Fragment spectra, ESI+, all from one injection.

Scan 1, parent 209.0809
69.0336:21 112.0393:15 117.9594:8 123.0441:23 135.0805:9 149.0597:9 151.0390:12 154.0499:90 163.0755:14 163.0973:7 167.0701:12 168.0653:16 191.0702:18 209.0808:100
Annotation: The ion is C11H13O4+. Eluted at 600 s.

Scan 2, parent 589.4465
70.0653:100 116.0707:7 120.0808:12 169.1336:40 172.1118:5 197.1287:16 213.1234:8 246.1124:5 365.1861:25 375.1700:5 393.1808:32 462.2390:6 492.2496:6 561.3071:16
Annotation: Small ions: 172.1118 C12H14N+, 169.1336 C9H17N2O+, 120.0808 C8H10N+, 116.0707 C5H10NO2+, 70.0653 C4H8N+. Eluted at 369 s.

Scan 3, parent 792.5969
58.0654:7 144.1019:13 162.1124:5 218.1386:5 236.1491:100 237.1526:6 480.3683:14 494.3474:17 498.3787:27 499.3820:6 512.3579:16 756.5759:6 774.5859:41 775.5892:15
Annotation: Mass differences fit H2O to 774.5859. Small ions: 144.1019 C7H14NO2+, 58.0654 C3H8N+. Eluted at 502 s.

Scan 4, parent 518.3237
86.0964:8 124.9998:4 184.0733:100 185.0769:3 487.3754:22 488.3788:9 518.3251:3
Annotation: Ion C26H49NO7P+, likely [M+H]+ of C26H48NO7P; structure open. Class: Glycerophospholipids. Estimated probability 0.75. Eluted at 351 s.
Assigned peaks: 518.3251 = precursor; 184.0733 = C5H15NO4P+; 86.0964 = C5H12N+

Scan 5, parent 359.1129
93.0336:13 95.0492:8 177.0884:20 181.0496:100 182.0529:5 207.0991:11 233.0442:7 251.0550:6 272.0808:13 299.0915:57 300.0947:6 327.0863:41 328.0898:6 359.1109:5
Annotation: Ion C19H19O7+, likely [M+H]+ of C19H18O7; structure open. Estimated probability 0.75. Eluted at 291 s.
Assigned peaks: 359.1109 = precursor; 327.0863 = C18H15O6+ loss of CH4O; 299.0915 = C17H15O5+ loss of C2H4O2; 251.0550 = C12H11O6+; 233.0442 = C12H9O5+; 181.0496 = C9H9O4+; 95.0492 = C6H7O+; 93.0336 = C6H5O+

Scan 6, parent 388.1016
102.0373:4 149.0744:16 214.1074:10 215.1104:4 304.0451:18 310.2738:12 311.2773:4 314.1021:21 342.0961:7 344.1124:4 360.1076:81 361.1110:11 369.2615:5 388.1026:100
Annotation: Tentative composition C19H18NO8+. Estimated probability 0.68. Eluted at 487 s.
Assigned peaks: 388.1026 = precursor; 360.1076 = C18H18NO7+ loss of CO; 344.1124 = C18H18NO6+ loss of CO2; 342.0961 = C18H16NO6+ loss of CH2O2; 314.1021 = C17H16NO5+ loss of C2H2O3; 304.0451 = C14H10NO7+ loss of C5H8O
Ranked candidates for C19H17NO8 [M+H]+: 0.18 CCCCc1c(O)c2c(c(O)c1OC)C(=O)c1[nH]c(C(=O)O)cc(=O)c1C2=O; 0.15 Phomazarin, CCCCc1c(OC)cc(O)c2c1C(=O)c1[nH]c(C(=O)O)c(O)c(=O)c1C2=O; 0.04 CCCCc1cc2c(c(O)c1OC)C(=O)c1nc(C(=O)O)c(O)c(O)c1C2=O; 0.63 none of these

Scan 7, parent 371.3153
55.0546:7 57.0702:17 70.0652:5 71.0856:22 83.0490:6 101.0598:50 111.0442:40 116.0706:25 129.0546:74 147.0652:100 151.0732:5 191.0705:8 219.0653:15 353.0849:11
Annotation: Likely Di(2-ethylhexyl) adipate, CCCCC(CC)COC(=O)CCCCC(=O)OCC(CC)CCCC (C22H42O4, [M+H]+). Class: Fatty Acyls. Estimated probability 0.86. Eluted at 242 s.
Assigned peaks: 147.0652 = C6H11O4+; 129.0546 = C6H9O3+; 111.0442 = C6H7O2+; 101.0598 = C5H9O2+; 83.0490 = C5H7O+; 71.0856 = C5H11+; 57.0702 = C4H9+ from *CCCC; 55.0546 = C4H7+
Ranked candidates for C22H42O4 [M+H]+: 0.86 Di(2-ethylhexyl) adipate, CCCCC(CC)COC(=O)CCCCC(=O)OCC(CC)CCCC; 0.14 none of these

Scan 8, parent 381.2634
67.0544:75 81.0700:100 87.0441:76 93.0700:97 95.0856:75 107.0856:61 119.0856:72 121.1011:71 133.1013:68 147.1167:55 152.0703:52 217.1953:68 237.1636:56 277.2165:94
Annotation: Tentative composition C22H37O5+. Estimated probability 0.51. Eluted at 343 s.
Assigned peaks: 277.2165 = C18H29O2+; 217.1953 = C16H25+; 147.1167 = C11H15+; 133.1013 = C10H13+; 121.1011 = C9H13+; 119.0856 = C9H11+; 107.0856 = C8H11+; 95.0856 = C7H11+; 93.0700 = C7H9+; 87.0441 = C4H7O2+; 81.0700 = C6H9+; 67.0544 = C5H7+

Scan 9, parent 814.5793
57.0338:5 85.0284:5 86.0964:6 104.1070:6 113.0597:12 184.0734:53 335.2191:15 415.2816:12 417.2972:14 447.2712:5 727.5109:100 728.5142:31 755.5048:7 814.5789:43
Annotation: Small ions: 113.0597 C6H9O2+, 104.1070 C5H14NO+, 86.0964 C5H12N+, 85.0284 C4H5O2+, 57.0338 C3H5O+. Eluted at 502 s.

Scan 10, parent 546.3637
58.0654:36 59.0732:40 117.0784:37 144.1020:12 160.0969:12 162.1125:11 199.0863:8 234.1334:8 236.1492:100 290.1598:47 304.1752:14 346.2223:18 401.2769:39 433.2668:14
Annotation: Ion C28H52NO9+, likely [M+H]+ of C28H51NO9; structure open. Estimated probability 0.81. Eluted at 364 s.
Assigned peaks: 346.2223 = C17H32NO6+; 304.1752 = C14H26NO6+; 290.1598 = C13H24NO6+; 236.1492 = C10H22NO5+; 234.1334 = C10H20NO5+; 162.1125 = C7H16NO3+; 160.0969 = C7H14NO3+; 144.1020 = C7H14NO2+; 58.0654 = C3H8N+

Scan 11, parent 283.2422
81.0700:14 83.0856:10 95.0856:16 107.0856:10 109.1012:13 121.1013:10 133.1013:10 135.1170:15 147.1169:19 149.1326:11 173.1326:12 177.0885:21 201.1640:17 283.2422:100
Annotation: Tentative composition C21H31+. Estimated probability 0.59. Eluted at 305 s.
Assigned peaks: 283.2422 = precursor; 201.1640 = C15H21+ loss of C6H10; 173.1326 = C13H17+; 149.1326 = C11H17+; 147.1169 = C11H15+; 135.1170 = C10H15+; 133.1013 = C10H13+; 121.1013 = C9H13+; 109.1012 = C8H13+; 107.0856 = C8H11+; 95.0856 = C7H11+; 83.0856 = C6H11+; 81.0700 = C6H9+

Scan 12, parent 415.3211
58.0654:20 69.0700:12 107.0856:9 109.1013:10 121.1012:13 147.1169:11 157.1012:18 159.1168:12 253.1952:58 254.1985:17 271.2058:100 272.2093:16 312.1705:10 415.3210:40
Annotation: Tentatively diosgenin, CC1CCC2(OC1)OC1CC3C4CC=C5CC(O)CCC5(C)C4CCC3(C)C1C2C (C27H42O3, [M+H]+). Estimated probability 0.51. Eluted at 314 s.
Assigned peaks: 415.3210 = precursor; 271.2058 = C19H27O+; 253.1952 = C19H25+; 159.1168 = C12H15+; 157.1012 = C12H13+; 147.1169 = C11H15+; 121.1012 = C9H13+; 109.1013 = C8H13+; 107.0856 = C8H11+; 69.0700 = C5H9+
Ranked candidates for C27H42O3 [M+H]+: 0.51 diosgenin, CC1CCC2(OC1)OC1CC3C4CC=C5CC(O)CCC5(C)C4CCC3(C)C1C2C; 0.05 CC1CCC2(OC1)OC1CC3C4CC(O)C5CC=CCC5(C)C4CCC3(C)C1C2C; 0.04 Pseudodiosgenin, CC1=C(CCC(C)CO)OC2CC3C4CC=C5CC(O)CCC5(C)C4CCC3(C)C12; 0.40 none of these

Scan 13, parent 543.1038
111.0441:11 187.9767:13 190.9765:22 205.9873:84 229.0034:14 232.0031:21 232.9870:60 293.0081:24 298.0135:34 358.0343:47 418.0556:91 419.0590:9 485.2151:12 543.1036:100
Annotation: Small ions: 111.0441 C6H7O2+. Eluted at 280 s.

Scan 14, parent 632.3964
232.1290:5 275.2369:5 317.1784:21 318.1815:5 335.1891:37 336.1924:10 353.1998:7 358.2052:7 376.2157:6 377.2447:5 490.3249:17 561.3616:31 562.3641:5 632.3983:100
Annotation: Ion C31H55N5NaO7+, likely [M+Na]+ of C31H55N5O7; structure open. Estimated probability 0.76. Eluted at 386 s.
Assigned peaks: 632.3983 = precursor; 561.3616 = C28H50N4NaO6+ loss of C3H5NO; 376.2157 = C13H31N5NaO6+; 358.2052 = C13H29N5NaO5+; 335.1891 = C11H28N4NaO6+; 317.1784 = C22H23NO+•; 275.2369 = C19H31O+; 232.1290 = C9H18N3O4+

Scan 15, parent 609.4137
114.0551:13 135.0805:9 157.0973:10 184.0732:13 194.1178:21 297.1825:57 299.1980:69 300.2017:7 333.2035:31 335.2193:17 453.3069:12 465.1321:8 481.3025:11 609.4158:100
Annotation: Small ions: 157.0973 C7H13N2O2+, 135.0805 C9H11O+, 114.0551 C5H8NO2+. Eluted at 487 s.

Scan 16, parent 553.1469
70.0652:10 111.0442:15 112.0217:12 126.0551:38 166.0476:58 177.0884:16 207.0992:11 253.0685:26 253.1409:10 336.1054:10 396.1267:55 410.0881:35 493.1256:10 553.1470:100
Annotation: Mass differences fit C2H4O2 to 493.1256. Small ions: 126.0551 C6H8NO2+, 111.0442 C6H7O2+, 70.0652 C4H8N+. Eluted at 299 s.

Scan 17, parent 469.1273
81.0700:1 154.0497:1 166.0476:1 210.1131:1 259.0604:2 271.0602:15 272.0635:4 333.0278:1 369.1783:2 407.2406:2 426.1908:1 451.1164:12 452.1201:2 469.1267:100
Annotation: Mass differences fit H2O to 451.1164. Tentative formulas, best first: C20H25N2O9S+ (78% of fragment height). If right, neutral C20H24N2O9S, [M+H]+. If C20H25N2O9S+: main product ions: 451.1164 C20H23N2O8S+, 333.0278 C12H13O9S+, 210.1131 C11H16NO3+, 154.0497 C7H8NO3+, 81.0700 C6H9+. Eluted at 268 s.

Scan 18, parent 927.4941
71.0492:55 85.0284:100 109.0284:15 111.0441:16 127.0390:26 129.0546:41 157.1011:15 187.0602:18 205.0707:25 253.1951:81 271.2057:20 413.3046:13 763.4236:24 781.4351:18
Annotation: Ion C47H75O18+, likely [M+H]+ of C47H74O18; structure open. Class: Steroids and steroid derivatives. Estimated probability 0.85. Eluted at 338 s.
Assigned peaks: 781.4351 = C41H65O14+; 413.3046 = C27H41O3+; 271.2057 = C19H27O+; 253.1951 = C19H25+; 205.0707 = C8H13O6+; 187.0602 = C8H11O5+; 157.1011 = C12H13+; 129.0546 = C6H9O3+; 127.0390 = C6H7O3+; 111.0441 = C6H7O2+; 109.0284 = C6H5O2+; 85.0284 = C4H5O2+; 71.0492 = C4H7O+

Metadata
Organism: Alternaria
Acquired on: Q Exactive
Study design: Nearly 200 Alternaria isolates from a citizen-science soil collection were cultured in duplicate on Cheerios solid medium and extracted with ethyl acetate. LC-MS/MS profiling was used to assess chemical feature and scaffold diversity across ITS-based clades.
Time: 3 weeks
Method: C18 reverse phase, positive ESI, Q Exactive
Material: fungal culture extract
Extract: ethyl acetate
Study: Chemical and Genetic Fungal Diversity
Tags: LCMS, ALTERNARIA
